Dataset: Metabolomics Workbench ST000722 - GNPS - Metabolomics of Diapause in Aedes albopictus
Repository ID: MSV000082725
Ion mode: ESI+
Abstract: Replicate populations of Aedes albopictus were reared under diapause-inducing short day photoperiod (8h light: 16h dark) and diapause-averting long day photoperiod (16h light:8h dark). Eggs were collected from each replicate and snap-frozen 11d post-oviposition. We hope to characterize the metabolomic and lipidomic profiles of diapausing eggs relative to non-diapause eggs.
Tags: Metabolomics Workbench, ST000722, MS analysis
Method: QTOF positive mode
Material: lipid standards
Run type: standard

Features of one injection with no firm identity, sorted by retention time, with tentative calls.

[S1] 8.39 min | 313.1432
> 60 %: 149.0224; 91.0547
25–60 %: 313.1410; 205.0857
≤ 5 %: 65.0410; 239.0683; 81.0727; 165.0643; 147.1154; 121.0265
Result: Likely Benzyl butyl phthalate, CCCCOC(=O)c1ccccc1C(=O)OCc1ccccc1 or a close isomer (C19H20O4, [M+H]+). Likely class: Benzene and substituted derivatives.
Peaks:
91.0547: C7H7+
149.0224: C8H5O3+
205.0857: C12H13O3+
313.1410: precursor
Possible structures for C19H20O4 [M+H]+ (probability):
Benzyl butyl phthalate, CCCCOC(=O)c1ccccc1C(=O)OCc1ccccc1, p=45%
not listed, p=55%

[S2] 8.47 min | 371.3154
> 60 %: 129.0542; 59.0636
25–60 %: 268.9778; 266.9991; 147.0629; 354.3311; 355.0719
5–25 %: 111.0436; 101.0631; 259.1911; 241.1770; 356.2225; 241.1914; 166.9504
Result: No confident formula. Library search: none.

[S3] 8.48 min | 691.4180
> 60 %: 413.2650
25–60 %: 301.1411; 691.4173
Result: Best ion formula, uncertain: C40H60NaO8+. This scan alone may not settle the call.
Peaks:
413.2650: C24H38NaO4+
691.4173: precursor

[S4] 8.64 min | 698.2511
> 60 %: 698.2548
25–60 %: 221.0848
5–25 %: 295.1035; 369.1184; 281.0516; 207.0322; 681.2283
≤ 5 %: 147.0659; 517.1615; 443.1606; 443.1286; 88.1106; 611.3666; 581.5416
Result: Reads as siloxane background ion.

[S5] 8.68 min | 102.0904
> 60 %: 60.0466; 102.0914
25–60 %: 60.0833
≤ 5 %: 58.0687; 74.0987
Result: Best ion formula, uncertain: C5H12NO+.

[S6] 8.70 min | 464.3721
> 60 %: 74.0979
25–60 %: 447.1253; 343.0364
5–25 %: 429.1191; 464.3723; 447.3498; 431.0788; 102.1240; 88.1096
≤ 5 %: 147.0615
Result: Best ion formula, uncertain: C28H50NO4+. This scan alone may not settle the call.

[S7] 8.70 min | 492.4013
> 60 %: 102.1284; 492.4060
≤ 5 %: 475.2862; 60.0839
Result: Best ion formula, uncertain: C30H54NO4+.
Peaks:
102.1284: C6H16N+
492.4060: precursor

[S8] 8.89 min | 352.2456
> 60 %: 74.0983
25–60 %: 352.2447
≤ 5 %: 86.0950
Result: The ion is C20H34NO4+. This scan alone may not settle the call.

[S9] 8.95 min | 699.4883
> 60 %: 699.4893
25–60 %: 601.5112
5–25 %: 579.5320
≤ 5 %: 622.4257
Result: Best ion formula, uncertain: C37H73NaO8P+. This scan alone may not settle the call.

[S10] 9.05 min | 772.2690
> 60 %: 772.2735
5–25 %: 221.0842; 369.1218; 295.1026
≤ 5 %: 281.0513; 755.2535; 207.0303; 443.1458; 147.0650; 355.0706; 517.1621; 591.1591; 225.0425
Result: Reads as siloxane background ion.

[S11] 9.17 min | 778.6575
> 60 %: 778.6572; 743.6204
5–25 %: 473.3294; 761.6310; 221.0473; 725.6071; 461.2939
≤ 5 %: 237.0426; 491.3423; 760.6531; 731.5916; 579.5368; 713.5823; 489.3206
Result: Neutral losses: NH3 to 761.6310, H2O + NH3 to 743.6204. No confident formula. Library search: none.

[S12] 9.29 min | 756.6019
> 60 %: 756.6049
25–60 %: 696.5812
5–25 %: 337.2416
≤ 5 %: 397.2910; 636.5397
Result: Neutral losses: C2H4O2 to 696.5812. Formula candidates: C43H82NO9+, score 0.13. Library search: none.

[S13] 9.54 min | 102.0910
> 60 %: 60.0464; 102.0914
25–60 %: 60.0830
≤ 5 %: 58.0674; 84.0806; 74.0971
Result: Best ion formula, uncertain: C5H12NO+.

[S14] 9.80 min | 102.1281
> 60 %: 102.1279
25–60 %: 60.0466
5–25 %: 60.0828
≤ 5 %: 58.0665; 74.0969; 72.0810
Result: Best ion formula, uncertain: C6H16N+.

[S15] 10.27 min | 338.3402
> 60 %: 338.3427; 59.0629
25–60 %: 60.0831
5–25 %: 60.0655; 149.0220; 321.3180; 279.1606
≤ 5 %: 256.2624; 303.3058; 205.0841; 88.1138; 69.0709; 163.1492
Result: Best ion formula, uncertain: C22H44NO+. The call may need more than this one scan.

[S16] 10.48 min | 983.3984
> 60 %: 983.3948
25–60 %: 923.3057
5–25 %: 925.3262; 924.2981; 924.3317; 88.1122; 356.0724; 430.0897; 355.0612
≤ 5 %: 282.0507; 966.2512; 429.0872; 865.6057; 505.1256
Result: Neutral losses: C3H9N to 924.3317. Small ions: 88.1122 C5H14N+. No confident formula. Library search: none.

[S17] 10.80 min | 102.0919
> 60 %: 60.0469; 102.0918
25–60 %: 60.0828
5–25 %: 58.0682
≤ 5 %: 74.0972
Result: Best ion formula, uncertain: C5H12NO+.

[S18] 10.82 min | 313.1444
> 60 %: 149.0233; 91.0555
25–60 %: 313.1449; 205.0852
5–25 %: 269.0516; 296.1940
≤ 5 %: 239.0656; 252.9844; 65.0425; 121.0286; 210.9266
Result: Likely Benzyl butyl phthalate, CCCCOC(=O)c1ccccc1C(=O)OCc1ccccc1 or a close isomer (C19H20O4, [M+H]+). Likely class: Benzene and substituted derivatives.
Peaks:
91.0555: C7H7+
149.0233: C8H5O3+
205.0852: C12H13O3+
313.1449: precursor
Possible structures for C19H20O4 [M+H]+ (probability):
Benzyl butyl phthalate, CCCCOC(=O)c1ccccc1C(=O)OCc1ccccc1, p=45%
not listed, p=55%

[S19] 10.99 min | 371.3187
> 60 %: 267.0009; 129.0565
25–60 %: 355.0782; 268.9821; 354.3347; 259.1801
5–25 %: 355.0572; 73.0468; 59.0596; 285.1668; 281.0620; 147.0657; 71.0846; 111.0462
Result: Small ions: 71.0846 C5H11+, 59.0596 C2H7N2+. No confident formula. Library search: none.

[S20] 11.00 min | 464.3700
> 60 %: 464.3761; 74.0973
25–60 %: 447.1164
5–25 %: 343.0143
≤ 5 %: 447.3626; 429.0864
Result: Best ion formula, uncertain: C28H50NO4+. This scan alone may not settle the call.
Peaks:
74.0973: C4H12N+
464.3761: precursor

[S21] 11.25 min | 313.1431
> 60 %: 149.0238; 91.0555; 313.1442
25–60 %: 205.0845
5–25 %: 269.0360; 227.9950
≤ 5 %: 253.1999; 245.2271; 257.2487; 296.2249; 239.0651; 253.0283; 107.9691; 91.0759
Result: Likely Benzyl butyl phthalate, CCCCOC(=O)c1ccccc1C(=O)OCc1ccccc1 or a close isomer (C19H20O4, [M+H]+). Likely class: Benzene and substituted derivatives.
Peaks:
91.0555: C7H7+
149.0238: C8H5O3+
205.0845: C12H13O3+
313.1442: precursor
Possible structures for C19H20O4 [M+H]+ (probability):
Benzyl butyl phthalate, CCCCOC(=O)c1ccccc1C(=O)OCc1ccccc1, p=44%
not listed, p=56%

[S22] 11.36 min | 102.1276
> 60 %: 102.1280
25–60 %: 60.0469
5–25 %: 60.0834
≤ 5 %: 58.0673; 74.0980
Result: Best ion formula, uncertain: C6H16N+.

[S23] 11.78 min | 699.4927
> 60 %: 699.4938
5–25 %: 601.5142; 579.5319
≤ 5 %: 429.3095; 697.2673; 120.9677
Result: C37H73NaO8P+; most likely C37H73O8P as [M+Na]+. No structure assigned. Likely class: Glycerophospholipids. This scan alone may not settle the call.
Peaks:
579.5319: C35H72NaO4+
601.5142: C37H70NaO4+ loss of H3PO4
699.4938: precursor

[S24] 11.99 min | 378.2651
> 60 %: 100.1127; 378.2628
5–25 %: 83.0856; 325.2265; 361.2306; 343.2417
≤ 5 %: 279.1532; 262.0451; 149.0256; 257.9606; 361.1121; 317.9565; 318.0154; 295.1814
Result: Small ions: 100.1127 C6H14N+, 83.0856 C6H11+. Formula candidates: C22H36NO4+, score 0.19. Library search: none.

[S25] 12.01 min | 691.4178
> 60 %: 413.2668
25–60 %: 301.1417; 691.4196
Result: Best ion formula, uncertain: C40H60NaO8+. This scan alone may not settle the call.

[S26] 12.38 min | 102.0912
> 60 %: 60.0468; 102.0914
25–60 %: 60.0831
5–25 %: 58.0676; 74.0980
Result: Best ion formula, uncertain: C5H12NO+.
